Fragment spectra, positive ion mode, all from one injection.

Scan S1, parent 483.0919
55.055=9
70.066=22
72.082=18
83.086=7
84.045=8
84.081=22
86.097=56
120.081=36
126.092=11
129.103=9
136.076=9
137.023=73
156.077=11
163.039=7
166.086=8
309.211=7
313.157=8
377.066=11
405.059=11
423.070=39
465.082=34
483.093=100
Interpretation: Neutral losses: H2O to 465.082. By mass alone: 156.077 C6H10N3O2+, 129.103 C6H13N2O+, 126.092 C7H12NO+, 120.081 C8H10N+, 86.097 C5H12N+, 84.081 C5H10N+, 72.082 C4H10N+, 70.066 C4H8N+. Possible markers: 120.081 (phenylalanine immonium), 86.097 (leucine or isoleucine immonium), 84.081 (lysine or pipecolate immonium). Tentative formulas, best first: C18H20N4O10P+ (score 0.15, explains 83%). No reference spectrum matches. tR 3.1 min.

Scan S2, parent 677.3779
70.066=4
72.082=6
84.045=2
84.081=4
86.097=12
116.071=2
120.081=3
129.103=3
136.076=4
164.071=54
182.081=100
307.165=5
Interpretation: By mass alone: 86.097 C5H12N+, 72.082 C4H10N+. Tentative formulas, best first: C37H54N2NaO8+ (score 0.15, explains 92%). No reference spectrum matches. tR 3.1 min.

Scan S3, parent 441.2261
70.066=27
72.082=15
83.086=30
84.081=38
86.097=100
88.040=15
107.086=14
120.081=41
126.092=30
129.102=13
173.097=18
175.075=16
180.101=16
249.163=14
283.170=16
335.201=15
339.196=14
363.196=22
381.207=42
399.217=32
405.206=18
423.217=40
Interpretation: Neutral losses: H2O to 423.217, 2 H2O to 405.206, C2H2O to 399.217, C2H4O2 to 381.207. By mass alone: 129.102 C6H13N2O+, 126.092 C7H12NO+, 120.081 C8H10N+, 107.086 C8H11+, 88.040 C3H6NO2+, 86.097 C5H12N+, 84.081 C5H10N+, 83.086 C6H11+. Possible markers: 120.081 (phenylalanine immonium), 86.097 (leucine or isoleucine immonium), 84.081 (lysine or pipecolate immonium). Tentative formulas, best first: C21H34ClN4O4+ (score 0.11, explains 91%). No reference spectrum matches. tR 3.1 min.

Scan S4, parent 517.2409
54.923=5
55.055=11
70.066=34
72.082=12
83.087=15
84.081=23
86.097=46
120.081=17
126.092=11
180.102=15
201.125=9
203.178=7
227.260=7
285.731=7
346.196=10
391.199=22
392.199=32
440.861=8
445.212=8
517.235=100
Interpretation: By mass alone: 126.092 C7H12NO+, 120.081 C8H10N+, 86.097 C5H12N+, 84.081 C5H10N+, 72.082 C4H10N+. Possible markers: 120.081 (phenylalanine immonium), 86.097 (leucine or isoleucine immonium), 84.081 (lysine or pipecolate immonium). Formula: undetermined. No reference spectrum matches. tR 3.1 min.

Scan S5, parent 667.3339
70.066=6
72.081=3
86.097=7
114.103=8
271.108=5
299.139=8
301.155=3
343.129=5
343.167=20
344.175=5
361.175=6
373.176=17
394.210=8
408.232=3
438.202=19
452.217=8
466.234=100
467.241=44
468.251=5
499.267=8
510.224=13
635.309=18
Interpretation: Neutral losses: CH4O to 635.309. By mass alone: 114.103 C5H12N3+. Formula: undetermined. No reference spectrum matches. tR 3.2 min.

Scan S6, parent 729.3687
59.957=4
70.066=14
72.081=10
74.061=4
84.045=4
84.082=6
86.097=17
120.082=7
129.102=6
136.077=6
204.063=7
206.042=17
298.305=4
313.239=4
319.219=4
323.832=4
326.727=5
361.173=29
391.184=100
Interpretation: By mass alone: 136.077 C8H10NO+, 129.102 C6H13N2O+, 120.082 C8H10N+, 86.097 C5H12N+, 84.082 C5H10N+, 72.081 C4H10N+, 70.066 C4H8N+. Possible markers: 86.097 (leucine or isoleucine immonium). Formula: undetermined. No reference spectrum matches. tR 3.2 min.

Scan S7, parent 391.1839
70.066=2 <C4H8N+>
71.086=2
83.086=3 <C6H11+>
84.045=1
84.081=3 <C5H10N+>
86.097=4 <C5H12N+>
126.092=2 <C7H12NO+>
129.103=1
134.111=1
140.931=1
149.024=10 <C8H5O3+>
168.102=2 <C9H14NO2+>
206.043=44 <C8H9NNaO4+>
206.082=3 <C11H12NO3+>
220.059=2
221.066=12 <C9H12NNaO4+•>
222.073=2
234.074=19 <C10H13NNaO4+>
249.088=9 <C12H13N2O4+>
266.113=3
371.943=1
391.184=100 <C18H28N2NaO6+ precursor>
Interpretation: Ion formula probably C18H28N2NaO6+. This ion alone may not settle the call. Estimated probability 0.73. tR 3.2 min.

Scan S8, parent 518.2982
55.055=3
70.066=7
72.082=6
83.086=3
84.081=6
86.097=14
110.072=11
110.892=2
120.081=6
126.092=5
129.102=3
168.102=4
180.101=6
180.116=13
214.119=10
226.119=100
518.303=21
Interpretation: By mass alone: 120.081 C8H10N+, 110.072 C5H8N3+, 86.097 C5H12N+, 84.081 C5H10N+, 70.066 C4H8N+. Formula: undetermined. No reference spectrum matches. tR 3.2 min.

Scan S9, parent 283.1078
55.019=6 <C3H3O+>
79.055=3
86.097=2
107.050=19 <C7H7O+>
121.028=5 <C7H5O2+>
133.065=5 <C9H9O+>
161.060=11 <C10H9O2+>
167.072=2
189.055=5 <C11H9O3+ (loss of C5H6N2)>
198.079=3
209.108=3
210.091=2
212.094=5
213.102=10 <C13H13N2O+ (loss of C3H2O2)>
225.068=3
226.074=34 <C13H10N2O2+•>
227.119=8 <C14H15N2O+ (loss of C2O2)>
229.098=21 <C13H13N2O2+ (loss of C3H2O)>
240.089=11
241.097=100 <C14H13N2O2+ (loss of C2H2O)>
255.113=15 <C15H15N2O2+ (loss of CO)>
283.109=29 <C16H15N2O3+ precursor>
Interpretation: Ion formula probably C16H15N2O3+. This ion alone may not settle the call. Estimated probability 0.65. tR 3.2 min.

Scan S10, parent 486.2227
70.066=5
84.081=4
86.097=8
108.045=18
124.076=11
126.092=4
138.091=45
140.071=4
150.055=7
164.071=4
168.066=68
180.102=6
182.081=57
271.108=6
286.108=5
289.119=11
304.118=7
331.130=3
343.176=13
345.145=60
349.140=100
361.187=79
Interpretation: By mass alone: 168.066 C8H10NO3+, 138.091 C8H12NO+, 124.076 C7H10NO+, 108.045 C6H6NO+, 86.097 C5H12N+. Formula: undetermined. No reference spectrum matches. tR 3.2 min.

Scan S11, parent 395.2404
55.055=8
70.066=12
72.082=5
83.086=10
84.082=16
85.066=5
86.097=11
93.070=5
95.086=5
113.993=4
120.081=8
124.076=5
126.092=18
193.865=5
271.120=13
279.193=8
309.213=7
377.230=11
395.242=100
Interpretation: Neutral losses: H2O to 377.230. By mass alone: 126.092 C7H12NO+, 124.076 C7H10NO+, 120.081 C8H10N+, 95.086 C7H11+, 93.070 C7H9+, 86.097 C5H12N+, 84.082 C5H10N+, 83.086 C6H11+, 70.066 C4H8N+. Possible markers: 120.081 (phenylalanine immonium), 86.097 (leucine or isoleucine immonium), 84.082 (lysine or pipecolate immonium). Formula: undetermined. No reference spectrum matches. tR 3.2 min.

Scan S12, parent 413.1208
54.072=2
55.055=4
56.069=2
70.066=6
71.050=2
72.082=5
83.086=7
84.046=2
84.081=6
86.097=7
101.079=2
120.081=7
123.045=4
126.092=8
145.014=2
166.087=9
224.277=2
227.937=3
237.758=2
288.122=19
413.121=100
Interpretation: By mass alone: 166.087 C9H12NO2+, 145.014 C5H5O5+, 126.092 C7H12NO+, 123.045 C7H7O2+, 120.081 C8H10N+, 86.097 C5H12N+, 84.081 C5H10N+, 83.086 C6H11+. Possible markers: 120.081 (phenylalanine immonium), 86.097 (leucine or isoleucine immonium), 84.081 (lysine or pipecolate immonium). Formula: undetermined. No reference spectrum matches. tR 3.2 min.

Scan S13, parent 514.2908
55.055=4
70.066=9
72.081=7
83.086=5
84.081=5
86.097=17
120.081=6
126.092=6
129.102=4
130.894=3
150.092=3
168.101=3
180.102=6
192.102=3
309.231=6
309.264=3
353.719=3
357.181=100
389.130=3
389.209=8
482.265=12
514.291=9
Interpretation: Neutral losses: CH4O to 482.265. By mass alone: 126.092 C7H12NO+, 120.081 C8H10N+, 86.097 C5H12N+, 84.081 C5H10N+, 83.086 C6H11+, 72.081 C4H10N+, 70.066 C4H8N+. Possible markers: 86.097 (leucine or isoleucine immonium). Tentative formulas, best first: C28H40N3O6+ (score 0.42, explains 83%). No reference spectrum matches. tR 3.2 min.

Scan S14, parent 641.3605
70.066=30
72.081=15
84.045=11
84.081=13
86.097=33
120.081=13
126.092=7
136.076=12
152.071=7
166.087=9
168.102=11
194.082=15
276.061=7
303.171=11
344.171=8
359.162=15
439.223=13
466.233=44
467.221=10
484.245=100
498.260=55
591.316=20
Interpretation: By mass alone: 166.087 C9H12NO2+, 152.071 C8H10NO2+, 136.076 C8H10NO+, 126.092 C7H12NO+, 120.081 C8H10N+, 86.097 C5H12N+, 84.081 C5H10N+, 84.045 C4H6NO+, 72.081 C4H10N+. Possible markers: 86.097 (leucine or isoleucine immonium). Formula: undetermined. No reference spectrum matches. tR 3.2 min.

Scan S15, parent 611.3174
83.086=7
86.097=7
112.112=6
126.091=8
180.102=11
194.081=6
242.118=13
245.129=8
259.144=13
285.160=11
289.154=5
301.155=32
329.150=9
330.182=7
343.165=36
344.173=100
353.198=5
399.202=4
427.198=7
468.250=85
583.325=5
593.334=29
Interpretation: By mass alone: 126.091 C7H12NO+, 112.112 C7H14N+, 86.097 C5H12N+, 83.086 C6H11+. Formula: undetermined. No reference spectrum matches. tR 3.2 min.

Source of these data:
Sample origin: Homo sapiens
Instrument: Q Exactive
Study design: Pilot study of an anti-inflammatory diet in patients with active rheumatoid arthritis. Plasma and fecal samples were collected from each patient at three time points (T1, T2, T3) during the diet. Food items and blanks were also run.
Extract: methanol-water (1:1)
Method: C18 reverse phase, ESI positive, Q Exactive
Clinical group: rheumatoid arthritis
Treatment: anti-inflammatory diet
Material: feces
Time: visit T2
Dataset: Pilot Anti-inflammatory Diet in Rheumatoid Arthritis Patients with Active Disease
Tags: rheumatoid arthritis, diet
